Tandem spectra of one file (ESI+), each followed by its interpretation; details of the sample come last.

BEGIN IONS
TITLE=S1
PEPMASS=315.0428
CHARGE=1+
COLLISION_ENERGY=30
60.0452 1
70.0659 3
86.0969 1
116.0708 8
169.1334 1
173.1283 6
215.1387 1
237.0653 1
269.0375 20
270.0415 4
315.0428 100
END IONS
Mass differences fit CH2O2 to 269.0375. By mass alone: 86.0969 C5H12N+. Observed at 231 s.

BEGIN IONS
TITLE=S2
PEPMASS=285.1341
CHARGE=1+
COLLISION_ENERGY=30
70.0658 7 C4H8N+
72.0815 4 C4H10N+
86.0969 3 C5H12N+
110.0715 46 C5H8N3+
111.0748 3
116.0707 15 C5H10NO2+
120.0809 10 C8H10N+
130.0651 4 C9H8N+
138.0660 4 C6H8N3O+
143.1177 5
162.0855 7
163.0890 3
164.0648 5
164.0923 16
165.0957 10
166.0609 21 C7H8N3O2+
212.1179 24 C13H14N3+
213.1216 3
257.1392 24 C14H17N4O+
258.1429 4
268.1074 11 C15H14N3O2+
285.1340 100 C15H17N4O2+ precursor
END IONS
[M+H]+ of C15H16N4O2; a weak lead is CYCLO(-HIS-PHE), O=C1NC(Cc2cnc[nH]2)C(=O)NC1Cc1ccccc1 or something close to it. Class: Carboxylic acids and derivatives. A better scan would help confirm this. Observed at 231 s.
Ranked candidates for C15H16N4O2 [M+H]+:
CYCLO(-HIS-PHE), O=C1NC(Cc2cnc[nH]2)C(=O)NC1Cc1ccccc1, p=57%
not listed, p=43%

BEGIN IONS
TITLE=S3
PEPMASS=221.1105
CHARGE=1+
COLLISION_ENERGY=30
58.0660 1 C3H8N+
90.0377 5 C3H8NS+
176.1069 2
221.1105 100 C12H17N2S+ precursor
END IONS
Tentatively Xylazine, Cc1cccc(C)c1NC1=NCCCS1 (C12H16N2S, [M+H]+). A better scan would help confirm this. Observed at 230 s.
Ranked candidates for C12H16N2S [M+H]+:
Xylazine, Cc1cccc(C)c1NC1=NCCCS1, p=65%
[2-(1H-indol-3-yl)ethyl-methylamino]methanethiol, CN(CS)CCc1c[nH]c2ccccc12, p=3%
not listed, p=32%

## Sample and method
Organism or sample type: Mus musculus gut microbiota
MS platform: Thermo Q Exactive Orbitrap
Run details: dose: 4 g/L; treatment: 13C-inulin; material: culture medium of fecal microbiota; time: 24 h; method: HILIC positive mode; matrix: Media
Dataset: Analysis of metabolites in gut microbioal culture media and microbial cells
Accession: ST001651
